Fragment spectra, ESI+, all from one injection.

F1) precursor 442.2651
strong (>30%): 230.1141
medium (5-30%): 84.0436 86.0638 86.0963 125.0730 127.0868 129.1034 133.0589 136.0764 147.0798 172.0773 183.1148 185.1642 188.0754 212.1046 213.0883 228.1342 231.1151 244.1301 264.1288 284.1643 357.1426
Likely formula C20H35N5O6 ([M+H]+, ion C20H36N5O6+). This scan alone may not settle the call. Confidence 0.90. Observed at 122 s.
Candidates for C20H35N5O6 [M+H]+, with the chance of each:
  CC(C)CC(N)C(=O)NC(C(=O)N1CCCC1C(=O)NC(CC(N)=O)C(=O)O)C(C)C (in silico) (8%)
  CCC(C)C(N)C(=O)NC(C(=O)N1CCCC1C(=O)NC(CC(N)=O)C(=O)O)C(C)C (in silico) (5%)
  none of these (87%)

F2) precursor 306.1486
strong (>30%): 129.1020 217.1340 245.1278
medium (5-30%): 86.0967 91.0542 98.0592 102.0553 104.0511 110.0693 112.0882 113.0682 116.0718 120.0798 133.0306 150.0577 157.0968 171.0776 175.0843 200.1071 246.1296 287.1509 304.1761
Ion formula probably C12H24N3O4S+. This scan alone may not settle the call. Observed at 124 s.

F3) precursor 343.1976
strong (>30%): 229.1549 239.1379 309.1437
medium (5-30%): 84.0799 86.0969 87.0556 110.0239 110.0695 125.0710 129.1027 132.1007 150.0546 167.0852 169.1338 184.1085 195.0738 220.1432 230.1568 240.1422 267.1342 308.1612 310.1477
Likely formula C15H26N4O5 ([M+H]+, ion C15H27N4O5+). Confidence 0.76. Observed at 131 s.

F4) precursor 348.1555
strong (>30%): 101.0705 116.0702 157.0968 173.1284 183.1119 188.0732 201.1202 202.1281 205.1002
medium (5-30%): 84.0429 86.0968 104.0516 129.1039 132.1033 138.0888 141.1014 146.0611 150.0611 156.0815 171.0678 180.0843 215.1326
Ion formula probably C17H22N3O5+. Confidence 0.57. Observed at 125 s.

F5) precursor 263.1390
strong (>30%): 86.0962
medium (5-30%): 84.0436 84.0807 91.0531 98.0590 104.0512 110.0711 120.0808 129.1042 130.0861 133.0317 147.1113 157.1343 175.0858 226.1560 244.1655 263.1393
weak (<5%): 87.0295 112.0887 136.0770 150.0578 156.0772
Ion formula probably C14H19N2O3+. This scan alone may not settle the call. Confidence 0.90. Observed at 139 s.

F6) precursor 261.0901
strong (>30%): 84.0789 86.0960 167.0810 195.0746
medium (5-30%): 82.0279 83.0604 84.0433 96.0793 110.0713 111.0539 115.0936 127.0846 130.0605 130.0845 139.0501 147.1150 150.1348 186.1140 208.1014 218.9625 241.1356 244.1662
Ion formula probably C10H17N2O4S+. Observed at 129 s.

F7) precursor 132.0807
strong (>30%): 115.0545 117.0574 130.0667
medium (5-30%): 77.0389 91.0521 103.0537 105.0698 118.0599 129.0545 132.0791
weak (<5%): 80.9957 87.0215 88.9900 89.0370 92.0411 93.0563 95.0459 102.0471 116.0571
Mass differences fit NH3 to 115.0545, HCN to 105.0698. Composition C9H10N+; not identified further. This scan alone may not settle the call. Confidence 0.98. Observed at 120 s.

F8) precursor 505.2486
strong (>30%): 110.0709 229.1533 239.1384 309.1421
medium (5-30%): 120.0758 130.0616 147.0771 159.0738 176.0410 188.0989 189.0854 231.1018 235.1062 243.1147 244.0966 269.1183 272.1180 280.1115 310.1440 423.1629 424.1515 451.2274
Ion formula probably C21H37N4O10+. This scan alone may not settle the call. Confidence 0.70. Observed at 129 s.

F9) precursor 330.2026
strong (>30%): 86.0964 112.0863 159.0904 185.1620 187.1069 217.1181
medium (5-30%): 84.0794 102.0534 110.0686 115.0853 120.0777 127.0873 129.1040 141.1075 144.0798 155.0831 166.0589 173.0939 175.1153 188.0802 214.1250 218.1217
Ion formula probably C15H28N3O5+. Observed at 130 s.

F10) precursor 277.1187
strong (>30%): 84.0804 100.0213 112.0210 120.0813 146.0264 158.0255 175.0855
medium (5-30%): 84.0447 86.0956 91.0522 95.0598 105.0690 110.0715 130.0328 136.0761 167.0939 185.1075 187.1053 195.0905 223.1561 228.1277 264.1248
Ion formula probably C14H17N2O4+. Observed at 132 s.

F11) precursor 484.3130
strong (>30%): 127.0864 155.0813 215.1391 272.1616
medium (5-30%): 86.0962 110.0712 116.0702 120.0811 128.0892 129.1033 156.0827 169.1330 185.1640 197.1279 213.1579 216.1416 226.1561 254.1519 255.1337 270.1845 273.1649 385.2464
Tentatively CC(C)CC(NC(=O)C(N)C(C)C)C(=O)NCC(=O)N1CCCC1C(=O)NC(C(=O)O)C(C)C or a related isomer (C23H41N5O6, [M+H]+). Class: Polypeptides. Confidence 0.50. Observed at 151 s.
Candidates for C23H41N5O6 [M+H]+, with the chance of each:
  CC(C)CC(NC(=O)C(N)C(C)C)C(=O)NCC(=O)N1CCCC1C(=O)NC(C(=O)O)C(C)C (20%)
  CCC(C)C(NC(=O)C(N)C(C)C)C(=O)NCC(=O)N1CCCC1C(=O)NC(C(=O)O)C(C)C (in silico) (4%)
  CCC(C)C(N)C(=O)NC(C(=O)NCC(=O)N1CCCC1C(=O)NC(C(=O)O)C(C)C)C(C)C (in silico) (3%)
  none of these (73%)

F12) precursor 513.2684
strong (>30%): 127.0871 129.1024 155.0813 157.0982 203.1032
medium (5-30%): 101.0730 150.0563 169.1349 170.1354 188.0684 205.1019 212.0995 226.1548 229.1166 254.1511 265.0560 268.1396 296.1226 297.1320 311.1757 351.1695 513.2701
Ion formula probably C22H37N6O8+. Confidence 0.56. Observed at 124 s.
Candidates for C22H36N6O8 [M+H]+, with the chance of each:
  CC(C)C(NC(=O)C1CCCN1C(=O)CN)C(=O)NCC(=O)N1CCCC1C(=O)NC(CO)C(=O)O (32%)
  none of these (68%)

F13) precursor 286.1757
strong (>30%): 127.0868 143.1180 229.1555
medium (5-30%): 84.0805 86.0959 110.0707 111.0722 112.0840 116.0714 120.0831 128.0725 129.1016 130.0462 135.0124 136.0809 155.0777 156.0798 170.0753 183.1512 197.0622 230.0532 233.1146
Likely formula C13H23N3O4 ([M+H]+, ion C13H24N3O4+). Confidence 0.87. Observed at 125 s.
Candidates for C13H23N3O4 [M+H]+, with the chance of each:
  Gly-Pro-Ile, CCC(C)C(NC(=O)C1CCCN1C(=O)CN)C(=O)O (14%)
  CC(C)CC(N)C(=O)NCC(=O)N1CCCC1C(=O)O (7%)
  Gly-Pro-Leu, CC(C)CC(NC(=O)C1CCCN1C(=O)CN)C(=O)O (5%)
  none of these (74%)

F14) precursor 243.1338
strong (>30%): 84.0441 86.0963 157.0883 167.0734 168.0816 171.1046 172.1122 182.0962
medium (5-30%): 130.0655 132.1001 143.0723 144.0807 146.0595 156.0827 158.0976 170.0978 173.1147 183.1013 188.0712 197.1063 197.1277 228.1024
Composition C11H19N2O4+; not identified further. This scan alone may not settle the call. Much of the strong signal is not assigned to this ion. Observed at 153 s.

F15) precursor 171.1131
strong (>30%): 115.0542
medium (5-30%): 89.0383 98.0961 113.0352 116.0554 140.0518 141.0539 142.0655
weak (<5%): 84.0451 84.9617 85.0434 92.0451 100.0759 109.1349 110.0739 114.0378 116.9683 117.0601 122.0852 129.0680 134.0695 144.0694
Ion formula probably C8H15N2O2+. Much of the strong signal is not assigned to this ion. Observed at 121 s.

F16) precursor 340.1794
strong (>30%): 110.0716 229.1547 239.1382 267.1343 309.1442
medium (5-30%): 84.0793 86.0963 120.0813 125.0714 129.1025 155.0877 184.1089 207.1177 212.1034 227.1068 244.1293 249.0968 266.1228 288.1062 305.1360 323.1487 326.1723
Low-mass fragments fit 129.1025 C6H13N2O+, 125.0714 C6H9N2O+, 120.0813 C8H10N+, 86.0963 C5H12N+. Observed at 132 s.

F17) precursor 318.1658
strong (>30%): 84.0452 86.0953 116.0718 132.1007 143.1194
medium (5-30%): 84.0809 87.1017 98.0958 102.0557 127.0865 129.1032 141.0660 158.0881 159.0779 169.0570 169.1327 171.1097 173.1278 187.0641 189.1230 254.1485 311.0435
Mass differences fit C5H7NO3 to 189.1230. Likely formula C13H23N3O6 ([M+H]+, ion C13H24N3O6+). Observed at 123 s.

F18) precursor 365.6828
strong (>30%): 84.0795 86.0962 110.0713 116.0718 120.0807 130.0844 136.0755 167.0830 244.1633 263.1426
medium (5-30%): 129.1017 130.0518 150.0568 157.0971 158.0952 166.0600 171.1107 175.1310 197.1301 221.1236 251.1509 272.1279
Low-mass fragments fit 120.0807 C8H10N+, 86.0962 C5H12N+. Observed at 147 s.

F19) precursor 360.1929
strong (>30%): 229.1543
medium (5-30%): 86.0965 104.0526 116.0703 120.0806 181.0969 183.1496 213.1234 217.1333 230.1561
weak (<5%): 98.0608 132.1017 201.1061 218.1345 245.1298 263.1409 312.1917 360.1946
Likely formula C16H29N3O4S ([M+H]+, ion C16H30N3O4S+). Confidence 0.92. Observed at 148 s.
Candidates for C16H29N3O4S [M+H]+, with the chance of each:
  Met-Pro-Ile, CCC(C)C(NC(=O)C1CCCN1C(=O)C(N)CCSC)C(=O)O (26%)
  Met-Pro-Leu, CSCCC(N)C(=O)N1CCCC1C(=O)NC(CC(C)C)C(=O)O (21%)
  none of these (53%)

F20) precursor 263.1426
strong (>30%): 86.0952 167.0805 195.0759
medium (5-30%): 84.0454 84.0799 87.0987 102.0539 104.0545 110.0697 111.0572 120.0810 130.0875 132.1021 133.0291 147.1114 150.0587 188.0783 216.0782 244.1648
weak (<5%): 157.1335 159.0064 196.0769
Ion formula probably C11H23N2O3S+. Observed at 131 s.

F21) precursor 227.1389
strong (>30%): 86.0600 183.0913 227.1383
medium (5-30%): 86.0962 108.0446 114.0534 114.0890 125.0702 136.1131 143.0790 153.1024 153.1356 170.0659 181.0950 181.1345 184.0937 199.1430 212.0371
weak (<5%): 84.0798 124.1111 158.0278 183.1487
Mass differences fit CO to 199.1430. Composition C11H19N2O3+; not identified further. This scan alone may not settle the call. Much of the strong signal is not assigned to this ion. Observed at 149 s.

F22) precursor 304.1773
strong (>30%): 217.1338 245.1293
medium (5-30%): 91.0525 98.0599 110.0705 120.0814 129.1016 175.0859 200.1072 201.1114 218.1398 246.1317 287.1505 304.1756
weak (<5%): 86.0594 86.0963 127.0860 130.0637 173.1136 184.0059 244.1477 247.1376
Likely N=C(N)NCCCC1NC(=O)C(Cc2ccccc2)NC1=O or a close isomer (C15H21N5O2, [M+H]+). Class: Carboxylic acids and derivatives. Confidence 0.73. Observed at 118 s.
Candidates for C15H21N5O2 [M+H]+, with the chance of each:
  N=C(N)NCCCC1NC(=O)C(Cc2ccccc2)NC1=O (73%)
  none of these (27%)

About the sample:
Organism or sample type: Parabacteroides goldsteinii
Instrument: maXis
Material: bacterial culture
Method: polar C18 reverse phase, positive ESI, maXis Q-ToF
Time: 72 h anaerobic incubation
Extract: methanol
Medium: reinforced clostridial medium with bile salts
Strain: Parabacteroides goldsteinii CC87F
Data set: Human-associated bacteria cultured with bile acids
